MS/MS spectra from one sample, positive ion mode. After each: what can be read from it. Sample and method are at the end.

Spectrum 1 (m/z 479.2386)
* 89.0596,12 "C4H9O2+"
* 119.0857,10 "C9H11+"
* 120.0894,7
* 195.0027,100 "C3H9NaO6P+"
* 255.7689,5
* 285.2426,32 "C17H33O3+"
* 295.7039,5
* 330.1607,5
* 330.9362,6
* 464.9303,6
A weak lead: LPG 14:0, C20H41O9P, [M+Na]+. Estimated probability 0.57. Retention time: 606 s.

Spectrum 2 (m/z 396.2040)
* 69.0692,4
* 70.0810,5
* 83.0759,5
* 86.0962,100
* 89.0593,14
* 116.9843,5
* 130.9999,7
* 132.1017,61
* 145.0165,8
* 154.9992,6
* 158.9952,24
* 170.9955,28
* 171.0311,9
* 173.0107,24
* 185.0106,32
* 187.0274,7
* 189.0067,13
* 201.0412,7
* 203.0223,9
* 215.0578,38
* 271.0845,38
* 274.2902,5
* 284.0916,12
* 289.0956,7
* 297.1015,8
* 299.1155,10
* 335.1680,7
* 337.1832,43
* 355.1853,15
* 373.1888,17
By mass alone: 132.1017 C6H14NO2+, 89.0593 C4H9O2+, 86.0962 C5H12N+. Often a marker: 86.0962 (leucine or isoleucine immonium); isomers are possible. Retention time: 636 s.

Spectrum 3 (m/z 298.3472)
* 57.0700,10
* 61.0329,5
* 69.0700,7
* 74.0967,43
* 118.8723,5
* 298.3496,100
Formula candidates: C20H44N+ (score 0.90, explains 73%). Assuming C20H44N+: main product ions: 74.0967 C4H12N+, 69.0700 C5H9+, 57.0700 C4H9+. Retention time: 593 s.

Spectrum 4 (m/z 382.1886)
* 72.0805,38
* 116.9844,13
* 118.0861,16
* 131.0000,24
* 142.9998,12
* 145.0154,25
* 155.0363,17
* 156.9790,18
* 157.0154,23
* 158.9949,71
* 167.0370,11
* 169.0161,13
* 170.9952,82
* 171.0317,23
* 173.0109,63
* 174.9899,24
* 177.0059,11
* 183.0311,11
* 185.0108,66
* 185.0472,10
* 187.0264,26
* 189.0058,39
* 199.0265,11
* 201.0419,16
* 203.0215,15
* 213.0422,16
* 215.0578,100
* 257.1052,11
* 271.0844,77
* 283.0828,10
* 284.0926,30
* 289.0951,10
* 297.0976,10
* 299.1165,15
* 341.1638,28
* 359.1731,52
Formula candidates: C16H32NO7S+ (score 0.11, explains 83%). By mass alone: 118.0861 C5H12NO2+, 72.0805 C4H10N+. Retention time: 625 s.

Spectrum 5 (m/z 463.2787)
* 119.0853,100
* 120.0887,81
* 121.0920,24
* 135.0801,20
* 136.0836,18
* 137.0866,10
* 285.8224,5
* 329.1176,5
By mass alone: 135.0801 C9H11O+, 119.0853 C9H11+. Retention time: 552 s.

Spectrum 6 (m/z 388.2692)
* 64.0466,3
* 89.0596,6 "C4H9O2+"
* 98.0597,28 "C5H8NO+"
* 100.0754,21 "C5H10NO+"
* 102.0546,23 "C4H8NO2+"
* 144.0655,100 "C6H10NO3+"
* 205.9365,3
* 267.0497,3
* 299.0683,3
Best ion formula, uncertain: C20H38NO6+. Estimated probability 0.68. Retention time: 531 s.
Structure candidates for C20H37NO6 [M+H]+, most likely first: 3-hydroxytetradecanoyl L-2-aminoadipic acid, CCCCCCCCCCCC(O)CC(=O)NC(CCCC(=O)O)C(=O)O (in silico) 12%; other 88%

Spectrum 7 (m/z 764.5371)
* 87.0438,13 "C4H7O2+"
* 89.0595,100 "C4H9O2+"
* 117.0915,12 "C6H13O2+"
* 133.0859,69 "C6H13O3+"
* 177.1122,24 "C8H17O4+"
* 201.1842,11 "C12H25O2+"
* 274.1061,11 "C15H16NO4+"
* 289.3425,11
* 313.0786,11
* 343.6816,11
* 476.5002,12
* 573.2303,12
Best ion formula, uncertain: C36H78NO15+. Likely class: Organooxygen compounds. Estimated probability 0.65. Retention time: 562 s.
Structure candidates for C36H74O15 [M+NH4]+, most likely first: CCCCCCCCOCCOCCOCCOCCOCCOCCOCCOCCOCCOCCOCCOCCOCCOCCO 43%; other 57%

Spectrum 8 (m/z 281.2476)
* 57.0700,5 "C4H9+"
* 67.0544,27 "C5H7+"
* 69.0701,16 "C5H9+"
* 79.0545,12 "C6H7+"
* 81.0702,44 "C6H9+"
* 83.0858,11 "C6H11+"
* 91.0547,6 "C7H7+"
* 93.0702,17 "C7H9+"
* 95.0859,100 "C7H11+"
* 97.1015,7 "C7H13+"
* 105.0704,8 "C8H9+"
* 107.0860,13 "C8H11+"
* 109.1016,25 "C8H13+"
* 119.0858,5 "C9H11+"
* 121.1017,29 "C9H13+"
* 123.0802,6 "C8H11O+"
* 123.1170,6 "C9H15+"
* 133.1022,4
* 135.1176,10
* 145.1017,4 "C11H13+"
* 147.1174,4 "C11H15+"
* 161.1331,5
A weak lead: FA 18:1;O, C18H34O3, [M+H-H2O]+. Estimated probability 0.56. Retention time: 510 s.

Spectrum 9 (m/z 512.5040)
* 87.0436,4 "C4H7O2+"
* 89.0592,100
* 133.0855,64
* 167.9796,4
* 177.1121,12
* 221.1380,3
* 239.1489,4
* 256.2632,14 "C16H34NO+"
* 283.1752,7
* 283.2632,13 "C18H35O2+"
* 327.2012,47
* 451.2199,5
* 512.5045,9 "precursor"
Ion C32H66NO3+, likely [M+H]+ of C32H65NO3; structure open. A better scan would help confirm this. Estimated probability 0.87. Retention time: 639 s.

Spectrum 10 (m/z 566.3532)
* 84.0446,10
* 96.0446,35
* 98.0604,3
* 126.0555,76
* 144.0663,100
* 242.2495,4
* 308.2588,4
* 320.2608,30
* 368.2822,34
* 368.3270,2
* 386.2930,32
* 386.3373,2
By mass alone: 96.0446 C5H6NO+, 84.0446 C4H6NO+. Retention time: 529 s.

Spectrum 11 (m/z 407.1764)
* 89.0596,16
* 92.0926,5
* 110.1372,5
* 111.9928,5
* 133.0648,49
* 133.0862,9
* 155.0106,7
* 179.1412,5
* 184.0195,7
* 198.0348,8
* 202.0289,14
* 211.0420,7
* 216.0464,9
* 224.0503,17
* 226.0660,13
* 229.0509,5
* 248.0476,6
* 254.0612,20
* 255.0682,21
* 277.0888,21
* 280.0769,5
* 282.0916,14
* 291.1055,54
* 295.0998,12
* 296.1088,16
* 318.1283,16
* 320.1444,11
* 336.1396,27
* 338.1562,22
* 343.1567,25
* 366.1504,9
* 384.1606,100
By mass alone: 133.0862 C6H13O3+, 89.0596 C4H9O2+. Often a marker: 89.0596 (polyethylene glycol unit); isomers are possible. Retention time: 606 s.

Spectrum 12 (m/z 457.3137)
* 107.0734,4
* 114.0436,3
* 275.1107,79 "C10H20NaO7+"
* 317.2057,8
* 331.2214,8
* 399.3088,11
* 439.7688,4
* 457.3145,100 "precursor"
Ion C23H46NaO7+, likely [M+Na]+ of C23H46O7; structure open. This ion alone may not settle the call. Estimated probability 0.79. Retention time: 664 s.

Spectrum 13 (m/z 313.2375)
* 67.0540,30 "C5H7+"
* 79.0542,6 "C6H7+"
* 81.0697,29 "C6H9+"
* 92.8907,5
* 93.0696,8 "C7H9+"
* 95.0854,24 "C7H11+"
* 107.0855,10 "C8H11+"
* 109.1010,100 "C8H13+"
* 113.0151,5
* 118.9281,6
* 119.0854,8 "C9H11+"
* 121.1014,12 "C9H13+"
* 123.1167,11 "C9H15+"
* 133.1001,6 "C10H13+"
* 135.1173,19 "C10H15+"
* 149.1327,15 "C11H17+"
* 218.9443,6
* 277.2163,7 "C18H29O2+"
Ion C18H33O4+, likely [M+H]+ of C18H32O4; structure open. Estimated probability 0.73. Retention time: 539 s.

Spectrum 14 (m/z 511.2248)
* 83.0489,22 "C5H7O+"
* 89.0596,9
* 91.0542,12 "C7H7+"
* 112.1268,4
* 116.0776,5
* 119.0854,100 "C9H11+"
* 132.1629,5
* 133.0858,7
* 159.8464,5
* 175.0159,8 "C6H8O4P+"
* 215.0469,24 "C9H12O4P+"
* 267.7905,6
* 275.0685,10 "C11H16O6P+"
* 333.1250,9 "C18H22O4P+"
* 334.3708,6
* 393.1472,47
* 433.1775,8 "C23H30O6P+"
* 511.2237,6 "precursor"
Best ion formula, uncertain: C29H36O6P+. Estimated probability 0.78. Retention time: 593 s.
Structure candidates for C29H35O6P [M+H]+, most likely first: CC(C)(c1ccccc1)c1ccc(OP2(=O)OCC(CO)(CO)CO2)c(C(C)(C)c2ccccc2)c1 (in silico) 10%; other 90%

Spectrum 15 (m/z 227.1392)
* 55.0541,28 "C4H7+"
* 57.0333,4 "C3H5O+"
* 57.0698,18 "C4H9+"
* 58.0651,5 "C3H8N+"
* 67.0540,11 "C5H7+"
* 68.0492,43 "C4H6N+"
* 69.0696,30 "C5H9+"
* 70.0648,17 "C4H8N+"
* 71.0855,3
* 72.0441,5 "C3H6NO+"
* 74.9410,4
* 79.0540,8 "C6H7+"
* 81.0696,18 "C6H9+"
* 83.0855,11 "C6H11+"
* 86.0598,75 "C4H8NO+"
* 86.0962,100 "C5H12N+"
* 93.0696,11 "C7H9+"
* 95.0853,16 "C7H11+"
* 97.0646,6 "C6H9O+"
* 97.1010,10 "C7H13+"
* 100.1122,5 "C6H14N+"
* 107.0850,4 "C8H11+"
* 109.1010,7 "C8H13+"
* 114.0548,22 "C5H8NO2+"
* 114.0912,4 "C6H12NO+"
* 121.1009,6 "C9H13+"
* 125.0704,4
* 135.1173,5 "C10H15+"
* 136.1121,6 "C9H14N+"
* 153.1387,8 "C9H17N2+"
* 227.1392,14 "precursor"
[M+H]+ of C11H18N2O3; a weak lead is cyclo(L-Leu-L-4-Hyp), CC(C)CC1NC(=O)C2CC(O)CN2C1=O or something close to it. Estimated probability 0.51. Retention time: 541 s.
Structure candidates for C11H18N2O3 [M+H]+, most likely first: cyclo(L-Leu-L-4-Hyp), CC(C)CC1NC(=O)C2CC(O)CN2C1=O 7%; CC(C)CC1NC(=O)C2C(O)CCN2C1=O 6%; CCC(C)C1NC(=O)C2CC(O)CN2C1=O 5%; CCC(C)C1NC(=O)C2C(O)CCN2C1=O 5%; other 77%

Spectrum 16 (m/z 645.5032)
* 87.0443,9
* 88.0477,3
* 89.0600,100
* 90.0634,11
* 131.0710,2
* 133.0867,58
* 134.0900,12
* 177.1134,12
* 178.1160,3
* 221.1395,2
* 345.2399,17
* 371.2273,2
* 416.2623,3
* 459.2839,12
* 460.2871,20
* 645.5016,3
By mass alone: 89.0600 C4H9O2+, 87.0443 C4H7O2+. Often a marker: 89.0600 (polyethylene glycol unit); isomers are possible. Retention time: 636 s.

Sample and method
Species: Amycolatopsis japonicum
Acquired on: Orbitrap ID-X
Preparation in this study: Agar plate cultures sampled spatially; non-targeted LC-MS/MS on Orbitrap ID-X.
Setting: agar plate
Genotype: EDDS gene deletion mutant
Study: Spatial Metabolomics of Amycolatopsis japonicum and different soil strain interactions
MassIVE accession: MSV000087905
